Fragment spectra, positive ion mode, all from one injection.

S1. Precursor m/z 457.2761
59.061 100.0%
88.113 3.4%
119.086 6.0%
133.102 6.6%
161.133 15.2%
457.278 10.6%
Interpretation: Ion formula C22H42NaO8+; adduct and structure open. This ion alone may not settle the call. Much of the strong signal is not assigned to this ion. Observed at 150 s.

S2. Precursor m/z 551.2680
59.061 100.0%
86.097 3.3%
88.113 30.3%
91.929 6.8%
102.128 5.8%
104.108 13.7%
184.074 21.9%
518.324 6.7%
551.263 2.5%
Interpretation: Small ions: 104.108 C5H14NO+, 102.128 C6H16N+, 88.113 C5H14N+, 59.061 C2H7N2+. Observed at 151 s.

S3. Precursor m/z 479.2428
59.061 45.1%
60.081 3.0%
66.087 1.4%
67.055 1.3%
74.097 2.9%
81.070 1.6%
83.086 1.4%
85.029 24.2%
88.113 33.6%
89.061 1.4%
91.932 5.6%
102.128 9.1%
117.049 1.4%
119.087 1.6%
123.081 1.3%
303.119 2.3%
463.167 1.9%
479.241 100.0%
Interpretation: Small ions: 102.128 C6H16N+, 88.113 C5H14N+, 85.029 C4H5O2+, 74.097 C4H12N+, 60.081 C3H10N+, 59.061 C2H7N2+. Observed at 152 s.

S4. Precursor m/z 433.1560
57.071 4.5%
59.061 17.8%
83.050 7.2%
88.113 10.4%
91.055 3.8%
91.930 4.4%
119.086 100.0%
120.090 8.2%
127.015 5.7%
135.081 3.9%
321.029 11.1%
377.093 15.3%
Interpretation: Small ions: 119.086 C9H11+, 88.113 C5H14N+, 59.061 C2H7N2+. Observed at 152 s.

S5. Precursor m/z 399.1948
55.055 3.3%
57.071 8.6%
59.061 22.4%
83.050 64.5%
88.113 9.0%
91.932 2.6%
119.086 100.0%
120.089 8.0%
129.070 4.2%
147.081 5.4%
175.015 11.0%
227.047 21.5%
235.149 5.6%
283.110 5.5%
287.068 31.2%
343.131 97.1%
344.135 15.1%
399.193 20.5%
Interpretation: Small ions: 119.086 C9H11+, 88.113 C5H14N+, 59.061 C2H7N2+, 57.071 C4H9+. Observed at 153 s.

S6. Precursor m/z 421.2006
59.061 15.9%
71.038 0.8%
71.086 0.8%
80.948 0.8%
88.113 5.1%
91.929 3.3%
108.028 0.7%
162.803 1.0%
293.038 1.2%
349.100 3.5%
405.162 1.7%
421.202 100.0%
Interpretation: Small ions: 88.113 C5H14N+, 71.086 C5H11+, 59.061 C2H7N2+. Observed at 154 s.

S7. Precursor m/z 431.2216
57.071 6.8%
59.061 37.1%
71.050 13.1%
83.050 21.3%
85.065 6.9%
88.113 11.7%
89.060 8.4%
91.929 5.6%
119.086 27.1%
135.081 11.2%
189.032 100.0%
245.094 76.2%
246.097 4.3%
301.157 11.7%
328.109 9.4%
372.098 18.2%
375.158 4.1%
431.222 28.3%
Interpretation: Small ions: 119.086 C9H11+, 89.060 C4H9O2+, 88.113 C5H14N+, 59.061 C2H7N2+, 57.071 C4H9+. Observed at 155 s.

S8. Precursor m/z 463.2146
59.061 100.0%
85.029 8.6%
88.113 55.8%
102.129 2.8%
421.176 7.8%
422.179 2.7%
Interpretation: Small ions: 88.113 C5H14N+, 85.029 C4H5O2+, 59.061 C2H7N2+. Observed at 155 s.

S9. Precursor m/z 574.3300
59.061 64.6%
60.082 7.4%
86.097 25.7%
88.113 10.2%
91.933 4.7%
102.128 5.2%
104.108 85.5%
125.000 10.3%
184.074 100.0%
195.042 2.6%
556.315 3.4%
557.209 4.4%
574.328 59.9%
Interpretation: Best ion formula, uncertain: C26H54ClNO8P+. This scan alone may not settle the call. Confidence 0.84. Observed at 156 s.
Chance of each structure for C26H54ClNO8P [M]+: CCCCCCCCC(O)C(Cl)CCCCCCCC(=O)OC(CO)CO[P+]([O-])(O)OCC[N+](C)(C)C: 10%; something else: 90%
Peaks: 60.082 C3H10N+; 86.097 C5H12N+; 88.113 C5H14N+; 102.128 C6H16N+; 104.108 C5H14NO+; 574.328 C26H54ClNO8P+ precursor

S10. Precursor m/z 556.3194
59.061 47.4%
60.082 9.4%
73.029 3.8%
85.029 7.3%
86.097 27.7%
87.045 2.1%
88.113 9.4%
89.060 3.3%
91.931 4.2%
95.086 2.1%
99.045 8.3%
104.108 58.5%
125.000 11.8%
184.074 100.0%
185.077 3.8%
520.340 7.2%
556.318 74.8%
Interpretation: Small ions: 104.108 C5H14NO+, 88.113 C5H14N+, 86.097 C5H12N+, 85.029 C4H5O2+, 60.082 C3H10N+, 59.061 C2H7N2+. Observed at 156 s.

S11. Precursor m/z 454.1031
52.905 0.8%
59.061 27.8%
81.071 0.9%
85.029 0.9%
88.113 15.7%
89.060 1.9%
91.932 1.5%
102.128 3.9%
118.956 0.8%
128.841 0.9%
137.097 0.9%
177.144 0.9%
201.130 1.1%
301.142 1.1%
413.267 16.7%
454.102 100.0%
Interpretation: Small ions: 102.128 C6H16N+, 89.060 C4H9O2+, 88.113 C5H14N+, 59.061 C2H7N2+. Observed at 156 s.

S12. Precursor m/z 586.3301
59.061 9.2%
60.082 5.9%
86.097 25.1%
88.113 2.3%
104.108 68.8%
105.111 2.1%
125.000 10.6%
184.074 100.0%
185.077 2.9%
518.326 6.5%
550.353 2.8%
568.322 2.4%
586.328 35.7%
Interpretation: Small ions: 104.108 C5H14NO+, 86.097 C5H12N+, 60.082 C3H10N+, 59.061 C2H7N2+. Observed at 159 s.

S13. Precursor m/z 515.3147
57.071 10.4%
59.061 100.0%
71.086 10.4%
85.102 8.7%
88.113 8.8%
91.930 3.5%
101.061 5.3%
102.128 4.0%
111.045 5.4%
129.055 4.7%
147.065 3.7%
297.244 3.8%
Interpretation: Best ion formula, uncertain: C29H48KO5+. This ion alone may not settle the call. Much of the strong signal is not assigned to this ion. Observed at 159 s.

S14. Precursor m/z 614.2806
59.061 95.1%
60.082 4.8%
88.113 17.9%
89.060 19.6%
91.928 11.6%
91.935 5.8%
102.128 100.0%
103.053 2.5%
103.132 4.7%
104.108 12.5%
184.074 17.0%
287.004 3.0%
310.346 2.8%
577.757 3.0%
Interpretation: Small ions: 104.108 C5H14NO+, 102.128 C6H16N+, 89.060 C4H9O2+, 88.113 C5H14N+, 59.061 C2H7N2+. Observed at 160 s.

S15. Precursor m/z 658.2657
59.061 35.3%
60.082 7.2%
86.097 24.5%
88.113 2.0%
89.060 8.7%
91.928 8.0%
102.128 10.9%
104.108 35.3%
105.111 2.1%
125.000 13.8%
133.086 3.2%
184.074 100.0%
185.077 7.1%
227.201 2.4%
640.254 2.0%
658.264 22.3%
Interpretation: Small ions: 104.108 C5H14NO+, 102.128 C6H16N+, 89.060 C4H9O2+, 86.097 C5H12N+, 60.082 C3H10N+, 59.061 C2H7N2+. Observed at 160 s.

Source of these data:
Organism: Homo sapiens
Mass spectrometer: Q-Exactive
Preparation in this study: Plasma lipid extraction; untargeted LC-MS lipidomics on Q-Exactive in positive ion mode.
Material: plasma
Method: positive mode LC-MS, Q-Exactive
Clinical group: normal control
Title: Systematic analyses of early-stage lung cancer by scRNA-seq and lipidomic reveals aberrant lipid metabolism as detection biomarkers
